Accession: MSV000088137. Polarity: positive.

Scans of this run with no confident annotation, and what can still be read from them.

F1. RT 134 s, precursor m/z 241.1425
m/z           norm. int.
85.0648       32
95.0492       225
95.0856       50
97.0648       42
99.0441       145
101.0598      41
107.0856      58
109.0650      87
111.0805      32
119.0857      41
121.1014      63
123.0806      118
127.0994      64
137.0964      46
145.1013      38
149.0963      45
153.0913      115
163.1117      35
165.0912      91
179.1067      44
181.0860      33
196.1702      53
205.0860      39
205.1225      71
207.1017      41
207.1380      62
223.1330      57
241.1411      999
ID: Losses from the precursor: H2O to 223.1330, 2 H2O to 205.1225, C6H10O4 to 95.0856. By mass alone: 165.0912 C10H13O2+, 163.1117 C11H15O+, 153.0913 C9H13O2+, 149.0963 C10H13O+, 137.0964 C9H13O+, 123.0806 C8H11O+, 121.1014 C9H13+, 119.0857 C9H11+, 111.0805 C7H11O+, 109.0650 C7H9O+, 107.0856 C8H11+, 101.0598 C5H9O2+, 99.0441 C5H7O2+, 97.0648 C6H9O+, 95.0856 C7H11+, 95.0492 C6H7O+, 85.0648 C5H9O+.

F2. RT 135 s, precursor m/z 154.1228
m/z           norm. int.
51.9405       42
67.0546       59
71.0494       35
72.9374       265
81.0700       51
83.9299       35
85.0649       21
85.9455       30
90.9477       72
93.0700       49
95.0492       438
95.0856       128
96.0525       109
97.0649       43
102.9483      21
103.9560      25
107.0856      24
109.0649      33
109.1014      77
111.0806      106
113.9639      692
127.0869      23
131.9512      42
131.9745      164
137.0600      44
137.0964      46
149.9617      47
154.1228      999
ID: Best ion formula, uncertain: C9H16NO+.

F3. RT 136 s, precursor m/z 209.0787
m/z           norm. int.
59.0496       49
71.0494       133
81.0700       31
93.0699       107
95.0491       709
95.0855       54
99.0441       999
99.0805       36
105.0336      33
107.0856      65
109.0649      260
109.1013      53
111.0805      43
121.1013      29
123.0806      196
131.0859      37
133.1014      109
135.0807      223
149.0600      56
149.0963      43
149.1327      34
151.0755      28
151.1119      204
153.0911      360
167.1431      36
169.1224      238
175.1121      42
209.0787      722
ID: By mass alone: 153.0911 C9H13O2+, 123.0806 C8H11O+, 109.1013 C8H13+, 109.0649 C7H9O+, 107.0856 C8H11+, 99.0441 C5H7O2+, 95.0855 C7H11+, 95.0491 C6H7O+, 93.0699 C7H9+, 71.0494 C4H7O+.

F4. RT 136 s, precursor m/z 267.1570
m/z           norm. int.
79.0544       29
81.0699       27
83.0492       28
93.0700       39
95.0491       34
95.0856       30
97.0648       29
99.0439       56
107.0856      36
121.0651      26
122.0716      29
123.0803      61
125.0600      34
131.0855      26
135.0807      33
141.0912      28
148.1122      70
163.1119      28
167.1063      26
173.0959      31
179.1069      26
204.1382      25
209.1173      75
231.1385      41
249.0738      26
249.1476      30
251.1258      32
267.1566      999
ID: Best ion formula, uncertain: C13H24NaO4+. The call may need more than this one scan. Confidence 0.64.
Peak formulas, by exact mass: 79.0544 = C6H7+; 81.0699 = C6H9+; 83.0492 = C5H7O+; 93.0700 = C7H9+; 95.0491 = C6H7O+; 95.0856 = C7H11+; 97.0648 = C6H9O+; 99.0439 = C5H7O2+; 107.0856 = C8H11+; 121.0651 = C8H9O+; 123.0803 = C8H11O+; 125.0600 = C7H9O2+; 131.0855 = C10H11+; 135.0807 = C9H11O+; 141.0912 = C8H13O2+; 163.1119 = C11H15O+; 167.1063 = C10H15O2+; 179.1069 = C11H15O2+ (loss of C2H9NaO2); 251.1258 = C12H20NaO4+ (loss of CH4); 267.1566 = C13H24NaO4+ precursor

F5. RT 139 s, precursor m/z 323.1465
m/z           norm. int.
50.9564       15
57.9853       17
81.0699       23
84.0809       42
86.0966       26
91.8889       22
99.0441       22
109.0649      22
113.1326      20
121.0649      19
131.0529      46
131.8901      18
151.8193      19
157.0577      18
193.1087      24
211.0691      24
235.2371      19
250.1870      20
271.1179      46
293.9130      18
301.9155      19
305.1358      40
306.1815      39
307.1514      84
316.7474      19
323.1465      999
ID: Best ion formula, uncertain: C13H19N6O4+. A better scan would help confirm this.

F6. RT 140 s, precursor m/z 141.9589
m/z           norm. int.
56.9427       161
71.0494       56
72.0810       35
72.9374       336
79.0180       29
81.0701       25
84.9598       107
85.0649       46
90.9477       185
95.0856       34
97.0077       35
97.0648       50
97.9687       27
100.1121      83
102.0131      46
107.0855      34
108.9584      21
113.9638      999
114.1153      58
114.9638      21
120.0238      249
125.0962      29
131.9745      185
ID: Reads as inorganic or metal-containing ion. Confidence 0.80.

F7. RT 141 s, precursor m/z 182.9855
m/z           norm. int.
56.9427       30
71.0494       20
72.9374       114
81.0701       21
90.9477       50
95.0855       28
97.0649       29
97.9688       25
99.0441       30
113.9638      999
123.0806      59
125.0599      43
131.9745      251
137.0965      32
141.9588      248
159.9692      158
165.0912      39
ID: Reads as inorganic or metal-containing ion. Confidence 0.80.

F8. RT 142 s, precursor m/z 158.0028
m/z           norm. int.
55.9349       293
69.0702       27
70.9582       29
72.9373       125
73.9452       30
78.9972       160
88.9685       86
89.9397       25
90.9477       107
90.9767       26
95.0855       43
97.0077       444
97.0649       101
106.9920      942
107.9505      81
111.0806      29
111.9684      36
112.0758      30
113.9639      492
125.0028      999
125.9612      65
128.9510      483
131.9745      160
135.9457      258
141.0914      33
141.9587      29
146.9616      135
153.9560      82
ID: Reads as iron adduct ion (FeC5H10O2+). Confidence 0.97.

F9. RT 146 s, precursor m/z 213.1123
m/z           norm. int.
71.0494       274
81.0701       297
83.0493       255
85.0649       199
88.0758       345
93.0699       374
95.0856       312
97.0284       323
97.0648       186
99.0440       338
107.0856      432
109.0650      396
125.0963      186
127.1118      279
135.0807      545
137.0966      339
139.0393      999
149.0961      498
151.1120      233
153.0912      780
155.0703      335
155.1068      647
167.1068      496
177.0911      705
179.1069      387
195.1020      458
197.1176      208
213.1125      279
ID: C11H17O4+; most likely C11H16O4 as [M+H]+. No structure assigned. Confidence 0.79.
Peak formulas, by exact mass: 71.0494 = C4H7O+; 81.0701 = C6H9+; 83.0493 = C5H7O+; 85.0649 = C5H9O+; 93.0699 = C7H9+; 95.0856 = C7H11+; 97.0284 = C5H5O2+; 97.0648 = C6H9O+; 99.0440 = C5H7O2+; 107.0856 = C8H11+; 109.0650 = C7H9O+; 125.0963 = C8H13O+ (loss of C3H4O3); 127.1118 = C8H15O+ (loss of C3H2O3); 135.0807 = C9H11O+ (loss of C2H6O3); 137.0966 = C9H13O+ (loss of C2H4O3); 139.0393 = C7H7O3+ (loss of C4H10O); 149.0961 = C10H13O+ (loss of CH2O2 + H2O); 151.1120 = C10H15O+ (loss of CH2O3); 153.0912 = C9H13O2+ (loss of C2H4O2); 155.0703 = C8H11O3+ (loss of C3H6O); 155.1068 = C9H15O2+ (loss of C2H2O2); 167.1068 = C10H15O2+ (loss of CH2O2); 177.0911 = C11H13O2+ (loss of 2 H2O); 195.1020 = C11H15O3+ (loss of H2O); 213.1125 = C11H17O4+ precursor

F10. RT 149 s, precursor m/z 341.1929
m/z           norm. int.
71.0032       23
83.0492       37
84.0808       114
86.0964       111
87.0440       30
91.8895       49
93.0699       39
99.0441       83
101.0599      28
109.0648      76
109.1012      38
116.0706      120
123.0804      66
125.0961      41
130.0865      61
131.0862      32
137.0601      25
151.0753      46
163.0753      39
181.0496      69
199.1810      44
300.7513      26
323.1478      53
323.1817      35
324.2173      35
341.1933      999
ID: Losses from the precursor: H2O to 323.1817. By mass alone: 137.0601 C8H9O2+, 130.0865 C6H12NO2+, 125.0961 C8H13O+, 123.0804 C8H11O+, 116.0706 C5H10NO2+, 109.1012 C8H13+, 109.0648 C7H9O+, 101.0599 C5H9O2+, 99.0441 C5H7O2+, 93.0699 C7H9+, 87.0440 C4H7O2+, 86.0964 C5H12N+, 84.0808 C5H10N+, 83.0492 C5H7O+. Possible markers: 86.0964 (leucine or isoleucine immonium), 84.0808 (lysine or pipecolate immonium). Formula candidates: C13H29N2O8+ (score 0.48, explains 83%).

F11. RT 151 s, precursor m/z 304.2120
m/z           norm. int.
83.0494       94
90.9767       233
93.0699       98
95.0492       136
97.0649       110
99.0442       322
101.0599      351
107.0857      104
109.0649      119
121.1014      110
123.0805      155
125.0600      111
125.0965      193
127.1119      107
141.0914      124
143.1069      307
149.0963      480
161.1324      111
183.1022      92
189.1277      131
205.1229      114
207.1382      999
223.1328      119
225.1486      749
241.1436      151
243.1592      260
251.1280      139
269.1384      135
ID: C15H30NO5+; most likely C15H26O5 as [M+NH4]+. No structure assigned. Confidence 0.80.
Peak formulas, by exact mass: 83.0494 = C5H7O+; 93.0699 = C7H9+; 95.0492 = C6H7O+; 97.0649 = C6H9O+; 99.0442 = C5H7O2+; 101.0599 = C5H9O2+; 107.0857 = C8H11+; 109.0649 = C7H9O+; 121.1014 = C9H13+; 123.0805 = C8H11O+; 125.0600 = C7H9O2+; 125.0965 = C8H13O+; 127.1119 = C8H15O+; 141.0914 = C8H13O2+; 143.1069 = C8H15O2+; 149.0963 = C10H13O+; 161.1324 = C12H17+; 189.1277 = C13H17O+; 205.1229 = C13H17O2+ (loss of C2H13NO3); 207.1382 = C13H19O2+ (loss of C2H11NO3); 223.1328 = C13H19O3+ (loss of C2H11NO2); 225.1486 = C13H21O3+ (loss of C2H9NO2); 241.1436 = C13H21O4+ (loss of C2H9NO); 243.1592 = C13H23O4+ (loss of C2H7NO)

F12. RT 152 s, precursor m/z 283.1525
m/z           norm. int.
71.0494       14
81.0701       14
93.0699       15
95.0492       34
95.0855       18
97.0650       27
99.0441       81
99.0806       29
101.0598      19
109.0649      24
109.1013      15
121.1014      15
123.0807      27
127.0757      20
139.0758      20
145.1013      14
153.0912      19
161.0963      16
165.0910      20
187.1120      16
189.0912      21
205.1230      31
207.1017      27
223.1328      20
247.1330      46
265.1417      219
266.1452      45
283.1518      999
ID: Losses from the precursor: H2O to 265.1417. By mass alone: 153.0912 C9H13O2+, 145.1013 C11H13+, 139.0758 C8H11O2+, 127.0757 C7H11O2+, 123.0807 C8H11O+, 121.1014 C9H13+, 109.1013 C8H13+, 109.0649 C7H9O+, 101.0598 C5H9O2+, 99.0806 C6H11O+, 99.0441 C5H7O2+, 97.0650 C6H9O+, 95.0855 C7H11+, 95.0492 C6H7O+, 93.0699 C7H9+, 81.0701 C6H9+, 71.0494 C4H7O+. Formula candidates: C13H24NaO5+ (score 0.26, explains 88%).

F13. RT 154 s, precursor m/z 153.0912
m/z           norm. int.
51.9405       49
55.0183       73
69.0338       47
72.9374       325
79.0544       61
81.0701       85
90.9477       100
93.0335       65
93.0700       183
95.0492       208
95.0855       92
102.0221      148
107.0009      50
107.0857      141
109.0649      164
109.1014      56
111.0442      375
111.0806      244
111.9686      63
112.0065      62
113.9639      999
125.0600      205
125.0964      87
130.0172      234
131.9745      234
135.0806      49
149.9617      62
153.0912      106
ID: C9H13O2+; most likely C9H12O2 as [M+H]+. No structure assigned. Some main peaks are unassigned, so the spectrum may be mixed.

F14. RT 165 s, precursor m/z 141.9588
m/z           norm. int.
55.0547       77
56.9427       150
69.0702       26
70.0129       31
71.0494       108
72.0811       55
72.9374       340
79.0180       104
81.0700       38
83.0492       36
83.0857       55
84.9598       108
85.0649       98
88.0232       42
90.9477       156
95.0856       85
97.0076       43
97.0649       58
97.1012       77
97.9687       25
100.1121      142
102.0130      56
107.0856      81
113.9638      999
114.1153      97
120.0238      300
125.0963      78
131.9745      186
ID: Reads as inorganic or metal-containing ion. Confidence 0.80.

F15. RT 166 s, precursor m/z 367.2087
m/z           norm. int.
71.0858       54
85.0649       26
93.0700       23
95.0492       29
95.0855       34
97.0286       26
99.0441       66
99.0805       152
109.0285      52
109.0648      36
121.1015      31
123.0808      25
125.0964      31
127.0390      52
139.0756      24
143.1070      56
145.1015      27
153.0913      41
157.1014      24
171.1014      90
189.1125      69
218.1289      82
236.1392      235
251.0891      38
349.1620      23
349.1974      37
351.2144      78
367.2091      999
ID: Best ion formula, uncertain: C18H32NaO6+. Confidence 0.63.
Peak formulas, by exact mass: 71.0858 = C5H11+; 85.0649 = C5H9O+; 93.0700 = C7H9+; 95.0492 = C6H7O+; 95.0855 = C7H11+; 97.0286 = C5H5O2+; 99.0441 = C5H7O2+; 99.0805 = C6H11O+; 109.0285 = C6H5O2+; 109.0648 = C7H9O+; 121.1015 = C9H13+; 123.0808 = C8H11O+; 125.0964 = C8H13O+; 127.0390 = C6H7O3+; 139.0756 = C8H11O2+; 143.1070 = C8H15O2+; 145.1015 = C11H13+; 153.0913 = C9H13O2+; 157.1014 = C12H13+; 171.1014 = C9H15O3+; 189.1125 = C9H17O4+; 251.0891 = C11H16NaO5+; 367.2091 = C18H32NaO6+ precursor

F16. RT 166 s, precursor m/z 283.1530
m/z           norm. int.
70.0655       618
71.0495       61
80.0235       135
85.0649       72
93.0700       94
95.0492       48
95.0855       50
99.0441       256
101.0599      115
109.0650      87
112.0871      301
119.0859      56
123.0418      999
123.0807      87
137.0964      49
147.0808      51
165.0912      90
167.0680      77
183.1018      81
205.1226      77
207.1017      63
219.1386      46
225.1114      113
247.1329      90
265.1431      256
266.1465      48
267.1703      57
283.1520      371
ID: Losses from the precursor: H2O to 265.1431. By mass alone: 165.0912 C10H13O2+, 123.0807 C8H11O+, 119.0859 C9H11+, 112.0871 C5H10N3+, 109.0650 C7H9O+, 101.0599 C5H9O2+, 99.0441 C5H7O2+, 95.0855 C7H11+, 93.0700 C7H9+, 85.0649 C5H9O+, 71.0495 C4H7O+, 70.0655 C4H8N+. Possible markers: 70.0655 (proline immonium).

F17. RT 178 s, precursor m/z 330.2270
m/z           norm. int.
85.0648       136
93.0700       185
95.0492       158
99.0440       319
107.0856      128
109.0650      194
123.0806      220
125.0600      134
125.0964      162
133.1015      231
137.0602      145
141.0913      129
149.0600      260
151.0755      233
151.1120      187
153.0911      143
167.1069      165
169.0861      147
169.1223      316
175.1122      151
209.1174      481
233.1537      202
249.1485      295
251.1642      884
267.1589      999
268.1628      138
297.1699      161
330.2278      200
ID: C17H32NO5+; most likely C17H28O5 as [M+NH4]+. No structure assigned. Confidence 0.83.
Peak formulas, by exact mass: 85.0648 = C5H9O+; 93.0700 = C7H9+; 95.0492 = C6H7O+; 99.0440 = C5H7O2+; 107.0856 = C8H11+; 109.0650 = C7H9O+; 123.0806 = C8H11O+; 125.0600 = C7H9O2+; 125.0964 = C8H13O+; 133.1015 = C10H13+; 137.0602 = C8H9O2+; 141.0913 = C8H13O2+; 149.0600 = C9H9O2+; 151.0755 = C9H11O2+; 151.1120 = C10H15O+; 153.0911 = C9H13O2+; 167.1069 = C10H15O2+; 169.0861 = C9H13O3+; 169.1223 = C10H17O2+; 175.1122 = C12H15O+; 233.1537 = C15H21O2+ (loss of C2H11NO3); 249.1485 = C15H21O3+ (loss of C2H11NO2); 251.1642 = C15H23O3+ (loss of C2H9NO2); 267.1589 = C15H23O4+ (loss of C2H9NO); 330.2278 = C17H32NO5+ precursor
Structure candidates for C17H28O5 [M+NH4]+, most likely first: 0.22 Arteether, CCOC1OC2OC3(C)CCC4C(C)CCC(C1C)C24OO3; 0.78 none of these

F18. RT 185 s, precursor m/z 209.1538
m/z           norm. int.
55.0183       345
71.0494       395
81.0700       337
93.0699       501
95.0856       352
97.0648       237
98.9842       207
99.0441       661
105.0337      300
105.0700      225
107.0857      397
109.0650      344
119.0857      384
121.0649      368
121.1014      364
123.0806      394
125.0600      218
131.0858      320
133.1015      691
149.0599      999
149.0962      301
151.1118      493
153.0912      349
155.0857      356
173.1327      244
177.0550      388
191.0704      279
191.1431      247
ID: C13H21O2+; most likely C13H20O2 as [M+H]+. No structure assigned. Confidence 0.80.
Peak formulas, by exact mass: 55.0183 = C3H3O+; 71.0494 = C4H7O+; 81.0700 = C6H9+; 93.0699 = C7H9+; 95.0856 = C7H11+; 97.0648 = C6H9O+; 99.0441 = C5H7O2+; 105.0337 = C7H5O+; 105.0700 = C8H9+; 107.0857 = C8H11+; 109.0650 = C7H9O+; 119.0857 = C9H11+ (loss of C4H10O2); 121.0649 = C8H9O+ (loss of C5H12O); 121.1014 = C9H13+ (loss of C4H8O2); 123.0806 = C8H11O+ (loss of C5H10O); 125.0600 = C7H9O2+ (loss of C6H12); 131.0858 = C10H11+ (loss of C3H10O2); 133.1015 = C10H13+ (loss of C3H8O2); 149.0962 = C10H13O+ (loss of C3H8O); 151.1118 = C10H15O+ (loss of C3H6O); 153.0912 = C9H13O2+ (loss of C4H8); 173.1327 = C13H17+ (loss of 2 H2O); 191.1431 = C13H19O+ (loss of H2O)
Structure candidates for C13H20O2 [M+H]+, most likely first: 0.05 CC(=O)C=CC12OC1(C)CCCC2(C)C; 0.05 hydroxy-beta-ionone, CC(=O)C=CC1=C(C)CC(O)CC1(C)C; 0.90 none of these

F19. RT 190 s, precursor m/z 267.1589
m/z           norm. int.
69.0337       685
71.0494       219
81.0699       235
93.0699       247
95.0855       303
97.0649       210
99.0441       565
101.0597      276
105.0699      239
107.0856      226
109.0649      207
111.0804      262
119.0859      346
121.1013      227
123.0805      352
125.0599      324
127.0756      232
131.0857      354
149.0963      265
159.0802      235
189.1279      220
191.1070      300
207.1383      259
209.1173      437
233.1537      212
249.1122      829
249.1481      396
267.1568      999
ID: The ion is C15H23O4+. Confidence 1.00.
Peak formulas, by exact mass: 69.0337 = C4H5O+; 71.0494 = C4H7O+; 81.0699 = C6H9+; 93.0699 = C7H9+; 95.0855 = C7H11+; 97.0649 = C6H9O+; 99.0441 = C5H7O2+; 101.0597 = C5H9O2+; 105.0699 = C8H9+; 107.0856 = C8H11+; 109.0649 = C7H9O+; 111.0804 = C7H11O+; 119.0859 = C9H11+; 121.1013 = C9H13+; 123.0805 = C8H11O+; 125.0599 = C7H9O2+; 127.0756 = C7H11O2+; 131.0857 = C10H11+; 149.0963 = C10H13O+; 189.1279 = C13H17O+ (loss of C2H6O3); 191.1070 = C12H15O2+ (loss of C3H8O2); 207.1383 = C13H19O2+ (loss of C2H4O2); 209.1173 = C12H17O3+ (loss of C3H6O); 249.1481 = C15H21O3+ (loss of H2O); 267.1568 = C15H23O4+ precursor
Structure candidates for C15H24O5 [M+H-H2O]+, most likely first: 0.07 Dihydroartemisinin, CC1CCC2C(C)C(O)OC3OC4(C)CCC1C32OO4; 0.03 CC(=O)CC(O)C1(C)CCC2OC(C)(C=O)CCC2O1; 0.90 none of these
